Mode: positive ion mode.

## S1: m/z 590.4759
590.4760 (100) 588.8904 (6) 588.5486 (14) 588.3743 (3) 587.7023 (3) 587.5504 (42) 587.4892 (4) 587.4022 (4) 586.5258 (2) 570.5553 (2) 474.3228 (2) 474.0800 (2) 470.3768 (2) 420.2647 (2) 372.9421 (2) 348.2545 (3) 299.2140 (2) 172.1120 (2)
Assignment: Ion formula C34H65NNaO5+; adduct and structure open. Another ion of the same compound would help confirm this. Retention time: 13.5 min.

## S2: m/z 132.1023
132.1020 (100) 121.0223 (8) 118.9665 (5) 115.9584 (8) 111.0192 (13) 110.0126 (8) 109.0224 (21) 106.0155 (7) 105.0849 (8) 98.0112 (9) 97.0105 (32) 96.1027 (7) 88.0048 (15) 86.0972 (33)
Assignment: Likely formula C6H13NO2 ([M+H]+, ion C6H14NO2+). Retention time: 12.7 min.

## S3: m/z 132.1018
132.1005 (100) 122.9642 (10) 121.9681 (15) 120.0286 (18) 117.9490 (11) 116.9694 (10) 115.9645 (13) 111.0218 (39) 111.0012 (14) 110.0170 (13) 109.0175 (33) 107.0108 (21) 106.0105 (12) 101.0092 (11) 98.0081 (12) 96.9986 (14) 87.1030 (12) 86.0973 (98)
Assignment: Likely formula C6H13NO2 ([M+H]+, ion C6H14NO2+). Much of the strong signal is not assigned to this ion. Retention time: 13.2 min.

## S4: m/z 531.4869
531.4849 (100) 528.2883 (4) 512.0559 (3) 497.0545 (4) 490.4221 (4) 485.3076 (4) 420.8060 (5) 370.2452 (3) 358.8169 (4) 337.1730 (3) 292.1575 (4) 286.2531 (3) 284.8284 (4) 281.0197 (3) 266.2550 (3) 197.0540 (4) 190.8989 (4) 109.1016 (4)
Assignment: Ion formula probably C32H64N2NaO2+. Another ion of the same compound would help confirm this. Retention time: 13.3 min.

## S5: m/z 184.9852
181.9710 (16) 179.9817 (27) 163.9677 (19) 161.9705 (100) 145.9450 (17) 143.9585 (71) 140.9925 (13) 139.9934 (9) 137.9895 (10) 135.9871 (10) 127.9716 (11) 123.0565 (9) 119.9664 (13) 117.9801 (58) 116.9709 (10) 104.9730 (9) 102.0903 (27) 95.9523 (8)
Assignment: Reads as inorganic or metal-containing ion. Retention time: 13.8 min.

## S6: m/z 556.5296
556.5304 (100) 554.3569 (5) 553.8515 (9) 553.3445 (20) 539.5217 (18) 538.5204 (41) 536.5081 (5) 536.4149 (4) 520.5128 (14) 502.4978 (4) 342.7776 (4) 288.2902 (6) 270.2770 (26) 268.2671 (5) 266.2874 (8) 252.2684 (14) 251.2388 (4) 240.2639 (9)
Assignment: Likely formula C34H69NO4 ([M+H]+, ion C34H70NO4+). Retention time: 12.8 min.

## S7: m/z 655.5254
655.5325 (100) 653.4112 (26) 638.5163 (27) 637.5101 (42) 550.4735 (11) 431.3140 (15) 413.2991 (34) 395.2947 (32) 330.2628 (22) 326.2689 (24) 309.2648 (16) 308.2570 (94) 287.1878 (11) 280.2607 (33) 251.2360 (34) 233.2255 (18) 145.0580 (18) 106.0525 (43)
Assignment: No formula scored well. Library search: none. Retention time: 13.0 min.

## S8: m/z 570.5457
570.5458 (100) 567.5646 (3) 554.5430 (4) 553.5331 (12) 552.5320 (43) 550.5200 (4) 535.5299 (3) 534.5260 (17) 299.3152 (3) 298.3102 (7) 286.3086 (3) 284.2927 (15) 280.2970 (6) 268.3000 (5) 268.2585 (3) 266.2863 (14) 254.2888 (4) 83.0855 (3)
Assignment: Ion formula C35H72NO4+; adduct and structure open. A better scan would help confirm this. Retention time: 13.3 min.

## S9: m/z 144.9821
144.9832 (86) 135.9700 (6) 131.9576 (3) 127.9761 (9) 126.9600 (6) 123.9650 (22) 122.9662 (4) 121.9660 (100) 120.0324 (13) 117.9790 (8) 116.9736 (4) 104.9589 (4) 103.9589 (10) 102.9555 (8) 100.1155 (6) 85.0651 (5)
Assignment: Reads as inorganic or metal-containing ion. Retention time: 13.2 min.

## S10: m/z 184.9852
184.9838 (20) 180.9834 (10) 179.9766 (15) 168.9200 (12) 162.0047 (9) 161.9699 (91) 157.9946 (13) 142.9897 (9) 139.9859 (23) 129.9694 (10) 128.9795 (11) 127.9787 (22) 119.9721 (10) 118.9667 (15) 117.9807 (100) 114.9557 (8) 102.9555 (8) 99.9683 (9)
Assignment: Reads as inorganic or metal-containing ion. Retention time: 13.2 min.

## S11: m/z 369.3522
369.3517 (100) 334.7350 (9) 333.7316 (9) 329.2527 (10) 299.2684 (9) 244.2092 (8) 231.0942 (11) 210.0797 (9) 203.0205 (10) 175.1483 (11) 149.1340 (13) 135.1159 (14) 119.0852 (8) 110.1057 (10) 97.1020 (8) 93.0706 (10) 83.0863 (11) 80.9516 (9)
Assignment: Ion formula probably C27H45+. A better scan would help confirm this. Retention time: 13.1 min.

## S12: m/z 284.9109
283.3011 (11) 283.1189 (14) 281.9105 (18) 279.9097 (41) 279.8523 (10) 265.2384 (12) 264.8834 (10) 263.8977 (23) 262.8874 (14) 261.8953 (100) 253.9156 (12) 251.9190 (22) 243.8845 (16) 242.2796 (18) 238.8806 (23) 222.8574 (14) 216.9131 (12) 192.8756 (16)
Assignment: Reads as inorganic or metal-containing ion. Retention time: 12.4 min.

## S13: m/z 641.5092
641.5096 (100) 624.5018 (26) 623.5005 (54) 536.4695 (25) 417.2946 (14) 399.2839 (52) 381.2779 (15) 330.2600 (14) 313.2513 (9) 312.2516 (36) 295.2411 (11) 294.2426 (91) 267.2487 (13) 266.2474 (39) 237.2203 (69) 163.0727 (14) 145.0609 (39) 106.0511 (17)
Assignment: Likely formula C36H68N2O7 ([M+H]+, ion C36H69N2O7+). Retention time: 12.7 min.
Ranked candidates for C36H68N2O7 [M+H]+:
Topostin D (D640), CCCCCCCCCCCCCC(CC(=O)NCC(=O)NC(CO)C(=O)O)OC(=O)CCCCCCCCCCCC(C)C 14%
CC(C)CCCCCCCCCCCC(=O)OC(CCCCCCCCCCC(C)C)CC(=O)NCC(=O)NC(CO)C(=O)O 14%
NAGlySer 15:0/16:0, CCCCCCCCCCCCCCC(=O)OC(CCCCCCCC)CCCCCCC(=O)NCC(=O)NC(CO)C(=O)O 4%
something else 68%
Peak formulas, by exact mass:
m/z 145.0609 C5H9N2O3+
m/z 237.2203 C16H29O+
m/z 266.2474 C17H32NO+
m/z 294.2426 C18H32NO2+
m/z 295.2411 C22H31+
m/z 313.2513 C22H33O+
m/z 399.2839 C21H39N2O5+
m/z 417.2946 C21H41N2O6+
m/z 623.5005 C36H67N2O6+ (loss of H2O)
m/z 641.5096 C36H69N2O7+ precursor

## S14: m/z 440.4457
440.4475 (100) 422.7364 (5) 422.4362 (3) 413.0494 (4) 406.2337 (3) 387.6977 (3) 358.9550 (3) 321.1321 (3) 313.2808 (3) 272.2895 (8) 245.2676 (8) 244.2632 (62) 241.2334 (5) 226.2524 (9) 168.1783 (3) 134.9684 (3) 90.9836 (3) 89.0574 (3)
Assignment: Ion formula probably C28H58NO2+. Retention time: 12.9 min.
Peak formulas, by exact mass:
m/z 226.2524 C15H32N+
m/z 244.2632 C15H34NO+
m/z 422.4362 C28H56NO+ (loss of H2O)
m/z 440.4475 C28H58NO2+ precursor

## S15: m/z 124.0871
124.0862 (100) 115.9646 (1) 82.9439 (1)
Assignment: Ion formula probably C6H10N3+. A better scan would help confirm this. Retention time: 13.1 min.

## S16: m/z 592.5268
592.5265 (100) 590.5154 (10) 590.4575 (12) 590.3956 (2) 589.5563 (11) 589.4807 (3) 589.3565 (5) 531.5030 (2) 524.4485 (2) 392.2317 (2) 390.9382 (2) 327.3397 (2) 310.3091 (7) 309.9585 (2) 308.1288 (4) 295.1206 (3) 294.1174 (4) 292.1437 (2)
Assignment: Ion formula probably C35H71NNaO4+. Another ion of the same compound would help confirm this. Retention time: 13.3 min.

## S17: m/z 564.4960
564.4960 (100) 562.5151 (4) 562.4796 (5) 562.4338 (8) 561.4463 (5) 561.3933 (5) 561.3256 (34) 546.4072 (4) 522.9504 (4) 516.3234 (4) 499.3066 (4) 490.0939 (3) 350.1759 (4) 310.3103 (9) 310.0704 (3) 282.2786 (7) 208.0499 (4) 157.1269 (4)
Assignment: Ion formula probably C33H67NNaO4+. Another ion of the same compound would help confirm this. Retention time: 12.6 min.

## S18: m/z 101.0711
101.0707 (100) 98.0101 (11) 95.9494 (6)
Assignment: Ion formula probably C4H9N2O+. A better scan would help confirm this. Retention time: 13.0 min.

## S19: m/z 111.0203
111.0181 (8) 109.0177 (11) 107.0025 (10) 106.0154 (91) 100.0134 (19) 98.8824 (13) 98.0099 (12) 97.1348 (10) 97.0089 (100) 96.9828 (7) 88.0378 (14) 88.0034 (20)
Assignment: Ion formula probably C2H8O3P+. A better scan would help confirm this. Much of the strong signal is not assigned to this ion. Retention time: 13.8 min.

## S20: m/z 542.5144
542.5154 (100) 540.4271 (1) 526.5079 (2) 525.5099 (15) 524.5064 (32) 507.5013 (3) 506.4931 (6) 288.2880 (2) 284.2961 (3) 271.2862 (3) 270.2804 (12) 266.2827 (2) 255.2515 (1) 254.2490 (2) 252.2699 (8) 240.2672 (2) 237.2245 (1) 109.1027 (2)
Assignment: Ion formula C33H68NO4+; adduct and structure open. A better scan would help confirm this. Retention time: 12.5 min.

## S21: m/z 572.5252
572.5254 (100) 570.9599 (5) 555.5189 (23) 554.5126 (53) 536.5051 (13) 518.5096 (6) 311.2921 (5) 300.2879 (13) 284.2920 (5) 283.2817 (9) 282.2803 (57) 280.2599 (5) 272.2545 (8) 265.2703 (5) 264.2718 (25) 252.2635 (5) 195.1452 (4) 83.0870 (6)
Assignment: Ion formula probably C34H70NO5+. A better scan would help confirm this. Retention time: 12.6 min.

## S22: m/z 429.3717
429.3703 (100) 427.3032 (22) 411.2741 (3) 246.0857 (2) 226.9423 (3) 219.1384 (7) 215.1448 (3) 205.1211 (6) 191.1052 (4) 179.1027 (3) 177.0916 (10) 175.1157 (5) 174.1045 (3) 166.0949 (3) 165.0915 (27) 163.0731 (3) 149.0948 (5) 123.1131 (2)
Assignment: Ion formula C29H49O2+; adduct and structure open. Retention time: 12.6 min.

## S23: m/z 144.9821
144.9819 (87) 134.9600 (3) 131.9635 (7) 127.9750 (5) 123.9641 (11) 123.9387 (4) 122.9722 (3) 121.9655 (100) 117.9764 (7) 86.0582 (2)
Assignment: Reads as inorganic or metal-containing ion. Retention time: 13.9 min.

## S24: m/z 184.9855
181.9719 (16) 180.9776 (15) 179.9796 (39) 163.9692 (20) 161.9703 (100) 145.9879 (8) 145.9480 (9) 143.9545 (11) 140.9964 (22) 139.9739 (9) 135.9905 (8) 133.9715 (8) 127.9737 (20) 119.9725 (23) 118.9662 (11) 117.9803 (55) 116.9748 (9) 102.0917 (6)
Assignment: Reads as inorganic or metal-containing ion. Retention time: 12.7 min.

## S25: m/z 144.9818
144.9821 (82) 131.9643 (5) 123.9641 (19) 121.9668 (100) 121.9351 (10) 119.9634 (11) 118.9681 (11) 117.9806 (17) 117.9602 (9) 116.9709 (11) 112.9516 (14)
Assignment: Reads as inorganic or metal-containing ion. Retention time: 12.7 min.

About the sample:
Species: Mus musculus
MS platform: maXis
Study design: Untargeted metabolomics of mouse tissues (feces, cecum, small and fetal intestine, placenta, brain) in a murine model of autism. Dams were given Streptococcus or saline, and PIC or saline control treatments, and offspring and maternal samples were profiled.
Preparation in this study: Tissue and fecal extracts in solvent, with extraction solvent blanks, pooled QC and dilution series; LC-MS on a maXis QTOF.
Treatment: saline control
Material: cecum
Project: CalTech murine model autism study
Tags: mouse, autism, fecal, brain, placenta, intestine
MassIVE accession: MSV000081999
